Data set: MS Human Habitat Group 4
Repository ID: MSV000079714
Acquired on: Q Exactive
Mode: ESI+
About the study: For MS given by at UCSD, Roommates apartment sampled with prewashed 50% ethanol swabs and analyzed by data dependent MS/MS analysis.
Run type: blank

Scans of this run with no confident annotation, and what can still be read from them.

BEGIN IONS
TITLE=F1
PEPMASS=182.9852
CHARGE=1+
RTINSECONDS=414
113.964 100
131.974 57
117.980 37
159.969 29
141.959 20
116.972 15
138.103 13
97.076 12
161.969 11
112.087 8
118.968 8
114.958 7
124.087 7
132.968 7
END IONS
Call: Reads as inorganic or metal-containing ion.

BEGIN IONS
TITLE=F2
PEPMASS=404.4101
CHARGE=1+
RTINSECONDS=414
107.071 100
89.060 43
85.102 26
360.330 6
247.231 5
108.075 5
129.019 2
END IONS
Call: Likely formula C24H50O3 ([M+NH4]+, ion C24H54NO3+).
Candidates for C24H50O3 [M+NH4]+, with the chance of each: 2-(2-icosoxyethoxy)ethanol, CCCCCCCCCCCCCCCCCCCCOCCOCCO (43%); 1-[2-(2-decoxyethoxy)ethoxy]decane, CCCCCCCCCCOCCOCCOCCCCCCCCCC (10%); CC(C)CCCC(C)CCOCCOCCOCCC(C)CCCC(C)C (3%); none of these (44%)
Peak formulas, by exact mass: 85.102 = C6H13+; 107.071 = C4H11O3+

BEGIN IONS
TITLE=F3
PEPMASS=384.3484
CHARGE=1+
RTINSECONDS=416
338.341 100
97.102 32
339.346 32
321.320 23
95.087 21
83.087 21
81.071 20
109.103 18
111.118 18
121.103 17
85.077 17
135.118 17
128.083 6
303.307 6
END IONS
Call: Tentative composition C23H46NO3+. A better scan would help confirm this.

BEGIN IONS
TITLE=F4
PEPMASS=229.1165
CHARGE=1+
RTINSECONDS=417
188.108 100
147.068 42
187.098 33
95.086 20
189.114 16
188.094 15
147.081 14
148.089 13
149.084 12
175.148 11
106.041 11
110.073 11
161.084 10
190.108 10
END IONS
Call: By mass alone: 106.041 C5H4N3+.

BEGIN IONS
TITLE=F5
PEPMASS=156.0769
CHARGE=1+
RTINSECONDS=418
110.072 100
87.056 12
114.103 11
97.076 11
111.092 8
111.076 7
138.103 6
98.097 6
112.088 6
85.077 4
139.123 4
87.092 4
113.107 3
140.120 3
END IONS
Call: [M+H]+ of C6H9N3O2; best candidate, uncertain: histidine, NC(Cc1c[nH]cn1)C(=O)O.
Candidates for C6H9N3O2 [M+H]+, with the chance of each: histidine, NC(Cc1c[nH]cn1)C(=O)O (54%); none of these (46%)
Peak formulas, by exact mass: 85.077 = C4H9N2+ (C2HNO2 lost); 87.056 = C3H7N2O+ (C3H3NO lost); 97.076 = C5H9N2+ (CHNO2 lost); 110.072 = C5H8N3+ (CH2O2 lost)

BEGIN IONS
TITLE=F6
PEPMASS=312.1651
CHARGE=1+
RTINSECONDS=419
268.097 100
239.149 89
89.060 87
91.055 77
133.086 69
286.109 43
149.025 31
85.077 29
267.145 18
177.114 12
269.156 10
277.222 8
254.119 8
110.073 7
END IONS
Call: Tentative composition C12H26NO8+. This spectrum alone may not be enough to confirm it.
Peak formulas, by exact mass: 89.060 = C4H9O2+; 91.055 = C7H7+; 133.086 = C6H13O3+ (C6H13NO5 lost); 149.025 = C8H5O3+ (C4H21NO5 lost); 177.114 = C8H17O4+ (C4H9NO4 lost); 239.149 = C10H23O6+ (C2H3NO2 lost); 267.145 = C11H23O7+ (CH3NO lost)

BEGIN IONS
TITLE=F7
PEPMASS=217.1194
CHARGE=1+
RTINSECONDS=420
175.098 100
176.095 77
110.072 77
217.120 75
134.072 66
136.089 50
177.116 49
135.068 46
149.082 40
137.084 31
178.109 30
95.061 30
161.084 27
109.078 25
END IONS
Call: Tentative composition C10H13N6+. This spectrum alone may not be enough to confirm it. Much of the strong signal is not assigned to this ion.

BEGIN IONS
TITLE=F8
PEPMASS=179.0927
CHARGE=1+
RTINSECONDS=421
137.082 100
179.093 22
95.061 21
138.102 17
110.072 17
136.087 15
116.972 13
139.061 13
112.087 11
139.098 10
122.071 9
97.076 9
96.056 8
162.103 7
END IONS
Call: Likely formula C8H10N4O ([M+H]+, ion C8H11N4O+).
Peak formulas, by exact mass: 95.061 = C5H7N2+ (C3H4N2O lost); 96.056 = C4H6N3+ (C4H5NO lost); 97.076 = C5H9N2+ (C3H2N2O lost); 110.072 = C5H8N3+ (C3H3NO lost); 112.087 = C5H10N3+ (C3HNO lost); 122.071 = C6H8N3+ (C2H3NO lost); 136.087 = C7H10N3+ (HNCO lost); 137.082 = C6H9N4+ (C2H2O lost); 139.061 = C5H7N4O+ (C3H4 lost); 179.093 = C8H11N4O+ precursor

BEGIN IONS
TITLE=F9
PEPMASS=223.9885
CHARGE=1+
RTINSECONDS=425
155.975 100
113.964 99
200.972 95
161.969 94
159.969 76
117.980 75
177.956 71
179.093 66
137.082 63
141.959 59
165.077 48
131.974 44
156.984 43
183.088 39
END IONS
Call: Reads as inorganic or metal-containing ion.

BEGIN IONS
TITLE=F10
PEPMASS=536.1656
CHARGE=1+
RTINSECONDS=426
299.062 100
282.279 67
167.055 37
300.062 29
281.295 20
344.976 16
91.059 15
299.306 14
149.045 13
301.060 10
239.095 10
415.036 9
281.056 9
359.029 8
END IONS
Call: Reads as siloxane background ion.

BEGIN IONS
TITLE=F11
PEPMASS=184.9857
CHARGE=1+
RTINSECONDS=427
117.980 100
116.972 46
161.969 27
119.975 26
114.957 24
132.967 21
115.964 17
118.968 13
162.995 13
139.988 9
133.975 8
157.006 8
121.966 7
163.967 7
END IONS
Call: Reads as inorganic or metal-containing ion.

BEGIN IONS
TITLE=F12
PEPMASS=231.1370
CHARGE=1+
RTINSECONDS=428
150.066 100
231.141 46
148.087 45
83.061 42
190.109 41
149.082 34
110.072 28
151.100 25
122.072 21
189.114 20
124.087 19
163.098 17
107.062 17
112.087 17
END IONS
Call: By mass alone: 124.087 C6H10N3+, 122.072 C6H8N3+, 112.087 C5H10N3+, 110.072 C5H8N3+, 83.061 C4H7N2+. Commonly read as 110.072 (histidine immonium), though other structures fit.

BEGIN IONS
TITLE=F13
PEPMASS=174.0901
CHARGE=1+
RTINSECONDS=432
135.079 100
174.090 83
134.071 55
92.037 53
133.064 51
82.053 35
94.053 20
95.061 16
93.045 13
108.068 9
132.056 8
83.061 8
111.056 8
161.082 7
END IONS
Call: By mass alone: 134.071 C7H8N3+, 132.056 C7H6N3+.

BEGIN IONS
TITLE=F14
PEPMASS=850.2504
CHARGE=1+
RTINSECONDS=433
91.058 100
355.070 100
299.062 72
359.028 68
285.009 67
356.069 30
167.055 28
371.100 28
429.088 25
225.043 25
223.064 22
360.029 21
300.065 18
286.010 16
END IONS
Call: Reads as siloxane background ion.

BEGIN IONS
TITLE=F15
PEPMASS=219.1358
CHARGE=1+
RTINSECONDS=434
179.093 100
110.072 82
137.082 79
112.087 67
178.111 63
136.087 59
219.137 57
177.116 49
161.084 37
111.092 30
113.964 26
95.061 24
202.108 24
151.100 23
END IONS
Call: Tentative composition C10H15N6+. This ion alone may not settle the call.
Peak formulas, by exact mass: 95.061 = C5H7N2+ (C5H8N4 lost); 110.072 = C5H8N3+ (C5H7N3 lost); 111.092 = C6H11N2+ (C4H4N4 lost); 112.087 = C5H10N3+ (C5H5N3 lost); 136.087 = C7H10N3+ (C3H5N3 lost); 137.082 = C6H9N4+ (C4H6N2 lost); 202.108 = C10H12N5+ (NH3 lost); 219.137 = C10H15N6+ precursor

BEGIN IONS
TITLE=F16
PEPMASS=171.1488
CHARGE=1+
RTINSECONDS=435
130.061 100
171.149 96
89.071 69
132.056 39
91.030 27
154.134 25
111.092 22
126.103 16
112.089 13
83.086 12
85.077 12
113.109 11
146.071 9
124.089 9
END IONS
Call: Tentative composition C9H19N2O+. This spectrum alone may not be enough to confirm it.

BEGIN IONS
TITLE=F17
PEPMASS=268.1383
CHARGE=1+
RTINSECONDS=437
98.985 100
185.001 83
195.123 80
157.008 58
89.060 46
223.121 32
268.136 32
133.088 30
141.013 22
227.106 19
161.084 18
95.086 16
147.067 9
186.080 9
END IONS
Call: By mass alone: 95.086 C7H11+, 89.060 C4H9O2+. Commonly read as 89.060 (polyethylene glycol unit), though other structures fit.

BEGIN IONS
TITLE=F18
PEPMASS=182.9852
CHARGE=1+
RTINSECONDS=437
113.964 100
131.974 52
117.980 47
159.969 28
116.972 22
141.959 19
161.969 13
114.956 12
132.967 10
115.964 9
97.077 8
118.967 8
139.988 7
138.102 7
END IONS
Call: Reads as inorganic or metal-containing ion.

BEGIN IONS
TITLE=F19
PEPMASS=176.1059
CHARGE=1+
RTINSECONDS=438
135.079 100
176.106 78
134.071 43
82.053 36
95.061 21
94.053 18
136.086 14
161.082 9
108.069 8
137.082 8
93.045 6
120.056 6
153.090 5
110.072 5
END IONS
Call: By mass alone: 134.071 C7H8N3+, 120.056 C6H6N3+, 110.072 C5H8N3+.

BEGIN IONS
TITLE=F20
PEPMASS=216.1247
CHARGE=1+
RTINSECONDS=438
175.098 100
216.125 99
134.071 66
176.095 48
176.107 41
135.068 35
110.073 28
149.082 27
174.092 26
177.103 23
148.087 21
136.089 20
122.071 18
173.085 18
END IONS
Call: Tentative composition C11H14N5+. This spectrum alone may not be enough to confirm it.

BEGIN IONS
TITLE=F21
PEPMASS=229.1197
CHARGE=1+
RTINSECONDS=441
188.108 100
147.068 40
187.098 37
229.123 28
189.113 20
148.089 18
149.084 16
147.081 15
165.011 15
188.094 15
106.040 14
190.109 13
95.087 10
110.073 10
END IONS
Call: Tentative composition C11H13N6+. This spectrum alone may not be enough to confirm it. Much of the strong signal is not assigned to this ion.

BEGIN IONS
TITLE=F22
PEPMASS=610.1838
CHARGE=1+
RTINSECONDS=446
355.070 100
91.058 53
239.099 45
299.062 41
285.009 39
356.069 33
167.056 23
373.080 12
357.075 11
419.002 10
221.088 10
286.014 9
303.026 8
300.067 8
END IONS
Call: Reads as siloxane background ion.

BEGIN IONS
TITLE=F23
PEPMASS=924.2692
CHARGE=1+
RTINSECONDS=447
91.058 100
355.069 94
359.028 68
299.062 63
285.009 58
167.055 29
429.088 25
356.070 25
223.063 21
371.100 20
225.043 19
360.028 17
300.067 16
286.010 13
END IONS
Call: Reads as siloxane background ion.

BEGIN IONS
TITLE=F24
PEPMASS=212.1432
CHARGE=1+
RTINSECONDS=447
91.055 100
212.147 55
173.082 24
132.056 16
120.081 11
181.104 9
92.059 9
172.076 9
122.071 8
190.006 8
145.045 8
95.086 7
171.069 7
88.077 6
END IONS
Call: By mass alone: 120.081 C8H10N+, 95.086 C7H11+, 91.055 C7H7+. Commonly read as 91.055 (benzyl or tropylium), though other structures fit. Tentative formulas, best first: C15H18N+ (score 0.16, explains 25%).

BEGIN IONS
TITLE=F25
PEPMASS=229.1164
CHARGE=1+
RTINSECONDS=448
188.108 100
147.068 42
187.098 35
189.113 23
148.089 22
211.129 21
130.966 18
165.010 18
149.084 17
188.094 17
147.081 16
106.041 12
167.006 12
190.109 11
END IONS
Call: By mass alone: 106.041 C5H4N3+.

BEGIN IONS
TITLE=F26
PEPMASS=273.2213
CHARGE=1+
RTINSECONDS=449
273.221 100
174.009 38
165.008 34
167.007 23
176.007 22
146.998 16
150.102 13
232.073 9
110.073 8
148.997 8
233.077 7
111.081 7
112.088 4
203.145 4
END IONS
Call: Tentative composition C19H29O+. This spectrum alone may not be enough to confirm it.

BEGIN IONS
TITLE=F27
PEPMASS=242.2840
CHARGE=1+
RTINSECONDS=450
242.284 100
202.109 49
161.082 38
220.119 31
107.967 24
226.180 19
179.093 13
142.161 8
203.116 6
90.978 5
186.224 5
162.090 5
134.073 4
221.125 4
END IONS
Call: Tentative composition C16H36N+. Much of the strong signal is not assigned to this ion.

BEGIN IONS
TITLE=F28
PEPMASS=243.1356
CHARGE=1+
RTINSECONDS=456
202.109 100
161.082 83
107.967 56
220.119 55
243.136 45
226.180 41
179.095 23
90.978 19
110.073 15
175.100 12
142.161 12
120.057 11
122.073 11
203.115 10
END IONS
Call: Ion formula C12H15N6+; adduct and structure open. This ion alone may not settle the call.

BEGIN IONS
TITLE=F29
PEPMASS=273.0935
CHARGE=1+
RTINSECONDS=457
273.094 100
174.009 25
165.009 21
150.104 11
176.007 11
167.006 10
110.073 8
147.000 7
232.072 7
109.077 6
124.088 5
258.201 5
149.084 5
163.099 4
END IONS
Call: No annotation.
